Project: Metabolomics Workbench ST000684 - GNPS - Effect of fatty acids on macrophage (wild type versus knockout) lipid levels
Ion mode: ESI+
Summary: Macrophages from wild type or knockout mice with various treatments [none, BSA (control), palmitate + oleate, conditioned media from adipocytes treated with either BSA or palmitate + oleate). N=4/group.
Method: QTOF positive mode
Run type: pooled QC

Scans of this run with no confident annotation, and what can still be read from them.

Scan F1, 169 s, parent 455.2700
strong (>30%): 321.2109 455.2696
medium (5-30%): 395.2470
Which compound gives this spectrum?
Precursor loses C2H4O2 to 395.2470. Formula candidates: C30H35N2O2+ (82% of fragment height).

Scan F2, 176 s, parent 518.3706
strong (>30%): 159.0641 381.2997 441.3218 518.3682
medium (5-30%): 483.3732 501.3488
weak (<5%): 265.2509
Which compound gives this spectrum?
Tentatively 2,3-diacetyloxypropyl 12-acetyloxyoctadecanoate, CCCCCCC(CCCCCCCCCCC(=O)OCC(COC(C)=O)OC(C)=O)OC(C)=O or a related isomer (C27H48O8, [M+NH4]+). (p = 0.52).
Chance of each structure for C27H48O8 [M+NH4]+: 2,3-diacetyloxypropyl 12-acetyloxyoctadecanoate, CCCCCCC(CCCCCCCCCCC(=O)OCC(COC(C)=O)OC(C)=O)OC(C)=O, p=0.39 | 1,3-diacetyloxypropan-2-yl 12-acetyloxyoctadecanoate, CCCCCCC(CCCCCCCCCCC(=O)OC(COC(C)=O)COC(C)=O)OC(C)=O, p=0.07 | 2,3-diacetyloxypropyl 10-acetyloxyoctadecanoate, CCCCCCCCC(CCCCCCCCC(=O)OCC(COC(C)=O)OC(C)=O)OC(C)=O, p=0.04 | not listed, p=0.50
Assigned peaks: 518.3682 C27H52NO8+ precursor | 441.3218 C25H45O6+ (loss of C2H7NO2) | 381.2997 C23H41O4+ | 265.2509 C18H33O+ | 159.0641 C7H11O4+

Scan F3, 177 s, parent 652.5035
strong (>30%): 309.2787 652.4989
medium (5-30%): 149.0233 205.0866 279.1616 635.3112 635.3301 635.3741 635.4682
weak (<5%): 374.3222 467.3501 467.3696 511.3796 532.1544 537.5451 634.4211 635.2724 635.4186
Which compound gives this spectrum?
Best ion formula, uncertain: C34H70NO10+. A better scan would help confirm this. (p = 0.84).
Assigned peaks: 652.4989 C34H70NO10+ precursor | 635.4682 C34H67O10+ (loss of NH3) | 511.3796 C26H55O9+ | 309.2787 C20H37O2+ | 205.0866 C12H13O3+ | 149.0233 C8H5O3+

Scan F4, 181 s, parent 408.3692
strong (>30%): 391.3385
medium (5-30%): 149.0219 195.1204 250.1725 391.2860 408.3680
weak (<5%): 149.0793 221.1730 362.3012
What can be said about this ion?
Best ion formula, uncertain: C22H50NO5+. (p = 0.66).
Chance of each structure for C22H46O5 [M+NH4]+: 2-[2-[2-(2-tetradecoxyethoxy)ethoxy]ethoxy]ethanol, CCCCCCCCCCCCCCOCCOCCOCCOCCO, p=0.21 | CC(C)CCCC(C)CCCC(C)CCCOCC(O)COCC(O)CO, p=0.14 | 3-(3-hexadecoxy-2-hydroxypropoxy)propane-1,2-diol, CCCCCCCCCCCCCCCCOCC(O)COCC(O)CO, p=0.03 | not listed, p=0.62
Assigned peaks: 408.3680 C22H50NO5+ precursor | 391.3385 C22H47O5+ (loss of NH3) | 221.1730 C11H25O4+

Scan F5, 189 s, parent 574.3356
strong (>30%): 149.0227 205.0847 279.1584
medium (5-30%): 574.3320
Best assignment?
Best ion formula, uncertain: C32H48NO8+. This ion alone may not settle the call. (p = 0.65).
Assigned peaks: 574.3320 C32H48NO8+ precursor | 279.1584 C16H23O4+ | 205.0847 C12H13O3+ | 149.0227 C8H5O3+

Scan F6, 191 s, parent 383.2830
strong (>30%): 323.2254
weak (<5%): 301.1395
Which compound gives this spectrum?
Formula candidates: C20H39N4OS+ (81% of fragment height).

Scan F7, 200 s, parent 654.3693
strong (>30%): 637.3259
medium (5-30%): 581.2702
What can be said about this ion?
No confident match or formula.

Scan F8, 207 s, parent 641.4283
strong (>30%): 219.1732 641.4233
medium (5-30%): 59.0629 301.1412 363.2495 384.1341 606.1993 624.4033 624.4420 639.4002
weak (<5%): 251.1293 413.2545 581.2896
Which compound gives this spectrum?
Formula candidates: C36H57N4O6+ (58% of fragment height); C41H57N2O4+ (53% of fragment height).

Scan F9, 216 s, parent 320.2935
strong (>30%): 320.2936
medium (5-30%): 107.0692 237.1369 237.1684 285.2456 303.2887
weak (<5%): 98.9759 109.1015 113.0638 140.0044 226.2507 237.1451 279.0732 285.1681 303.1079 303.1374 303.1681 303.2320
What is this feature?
Fragments with one fitting formula: 109.1015 C8H13+, 107.0692 C4H11O3+.

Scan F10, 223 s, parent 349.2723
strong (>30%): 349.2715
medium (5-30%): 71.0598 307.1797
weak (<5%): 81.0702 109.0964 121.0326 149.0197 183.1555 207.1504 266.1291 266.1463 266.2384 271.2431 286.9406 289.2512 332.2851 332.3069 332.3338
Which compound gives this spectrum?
Precursor loses C2H4O2 to 289.2512. Fragments with one fitting formula: 81.0702 C6H9+, 71.0598 C3H7N2+.

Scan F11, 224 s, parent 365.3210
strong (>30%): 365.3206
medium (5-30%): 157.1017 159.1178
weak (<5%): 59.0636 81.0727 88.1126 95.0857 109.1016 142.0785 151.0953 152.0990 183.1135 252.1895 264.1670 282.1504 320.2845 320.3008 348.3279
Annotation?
Best ion formula, uncertain: C27H41+. Possibly formed in the source. (p = 0.57).
Assigned peaks: 365.3206 C27H41+ precursor | 159.1178 C12H15+ | 157.1017 C12H13+ | 109.1016 C8H13+ | 95.0857 C7H11+

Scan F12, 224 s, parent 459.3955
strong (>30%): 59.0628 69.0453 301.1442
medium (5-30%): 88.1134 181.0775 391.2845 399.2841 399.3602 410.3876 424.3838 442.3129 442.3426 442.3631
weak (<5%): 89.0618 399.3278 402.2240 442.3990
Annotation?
Fragments with one fitting formula: 88.1134 C5H14N+, 69.0453 C3H5N2+.

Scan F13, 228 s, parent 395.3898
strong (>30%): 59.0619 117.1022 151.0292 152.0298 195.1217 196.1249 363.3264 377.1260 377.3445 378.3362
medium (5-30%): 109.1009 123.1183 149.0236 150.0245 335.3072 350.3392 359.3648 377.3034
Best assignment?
Fragments with one fitting formula: 117.1022 C5H13N2O+.

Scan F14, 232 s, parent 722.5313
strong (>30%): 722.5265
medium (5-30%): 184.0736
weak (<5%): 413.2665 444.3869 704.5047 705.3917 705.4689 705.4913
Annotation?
A weak lead: PS O-32:0, C38H76NO9P, [M+H]+. (p = 0.61).
Assigned peaks: 722.5265 C38H77NO9P+ precursor | 413.2665 C19H42O7P+ | 184.0736 C5H15NO4P+

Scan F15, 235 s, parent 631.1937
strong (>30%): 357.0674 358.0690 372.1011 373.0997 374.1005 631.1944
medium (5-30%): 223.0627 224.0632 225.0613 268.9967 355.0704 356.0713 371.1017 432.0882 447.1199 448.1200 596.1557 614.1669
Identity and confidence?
Precursor loses NH3 to 614.1669, H2O + NH3 to 596.1557.

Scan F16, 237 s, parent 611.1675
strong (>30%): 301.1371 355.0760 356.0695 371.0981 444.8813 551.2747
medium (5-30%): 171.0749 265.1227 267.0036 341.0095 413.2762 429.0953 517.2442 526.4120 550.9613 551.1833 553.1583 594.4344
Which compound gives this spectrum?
No annotation.

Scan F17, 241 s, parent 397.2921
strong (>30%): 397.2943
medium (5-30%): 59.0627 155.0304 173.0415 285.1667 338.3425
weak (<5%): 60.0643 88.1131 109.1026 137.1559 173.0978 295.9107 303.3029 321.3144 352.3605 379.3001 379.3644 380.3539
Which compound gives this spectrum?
Fragments with one fitting formula: 109.1026 C8H13+, 88.1131 C5H14N+.

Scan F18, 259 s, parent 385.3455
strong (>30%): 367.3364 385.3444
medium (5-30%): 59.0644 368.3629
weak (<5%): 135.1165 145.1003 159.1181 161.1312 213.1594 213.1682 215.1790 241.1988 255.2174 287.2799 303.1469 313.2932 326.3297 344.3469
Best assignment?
Likely formula C27H44O ([M+H]+, ion C27H45O+). Class: Steroids and steroid derivatives. (p = 0.82).
Chance of each structure for C27H44O [M+H]+: Vitamin D3, C=C1CCC(O)CC1=CC=C1CCCC2(C)C1CCC2C(C)CCCC(C)C, p=0.07 | Previtamin D3, CC1=C(C=CC2=CCCC3(C)C2CCC3C(C)CCCC(C)C)CC(O)CC1, p=0.04 | not listed, p=0.89
Assigned peaks: 385.3444 C27H45O+ precursor | 367.3364 C27H43+ (loss of H2O) | 215.1790 C16H23+ | 161.1312 C12H17+ | 159.1181 C12H15+ | 145.1003 C11H13+ | 135.1165 C10H15+

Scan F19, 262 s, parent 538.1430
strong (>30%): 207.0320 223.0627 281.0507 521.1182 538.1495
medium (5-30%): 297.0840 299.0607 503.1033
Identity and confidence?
Precursor loses NH3 to 521.1182, H2O + NH3 to 503.1033.

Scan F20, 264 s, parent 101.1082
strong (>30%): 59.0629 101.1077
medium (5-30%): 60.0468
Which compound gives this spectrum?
The ion is C5H13N2+. A better scan would help confirm this.

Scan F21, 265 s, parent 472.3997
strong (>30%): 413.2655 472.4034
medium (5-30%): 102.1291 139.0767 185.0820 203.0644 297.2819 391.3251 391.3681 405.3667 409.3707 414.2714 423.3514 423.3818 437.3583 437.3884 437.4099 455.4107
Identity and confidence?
Fragments with one fitting formula: 102.1291 C6H16N+.

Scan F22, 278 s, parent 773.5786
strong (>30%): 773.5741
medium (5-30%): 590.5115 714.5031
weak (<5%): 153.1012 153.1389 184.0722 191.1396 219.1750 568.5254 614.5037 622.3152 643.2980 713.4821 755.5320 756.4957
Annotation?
Precursor loses C3H9N to 714.5031. Fragments with one fitting formula: 153.1389 C9H17N2+.

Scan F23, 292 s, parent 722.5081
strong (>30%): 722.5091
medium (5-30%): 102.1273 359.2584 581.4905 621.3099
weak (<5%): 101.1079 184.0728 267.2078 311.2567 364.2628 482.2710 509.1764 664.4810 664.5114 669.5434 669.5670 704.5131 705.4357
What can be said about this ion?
Precursor loses C2H8NO4P to 581.4905. Fragments with one fitting formula: 102.1273 C6H16N+, 101.1079 C5H13N2+.

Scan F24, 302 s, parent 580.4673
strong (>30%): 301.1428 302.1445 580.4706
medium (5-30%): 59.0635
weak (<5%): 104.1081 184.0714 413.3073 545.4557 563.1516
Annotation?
Fragments with one fitting formula: 104.1081 C5H14NO+. Formula candidates: C31H67NO6P+ (73% of fragment height).

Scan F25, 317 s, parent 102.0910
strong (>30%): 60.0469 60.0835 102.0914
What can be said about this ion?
Best ion formula, uncertain: C5H12NO+.
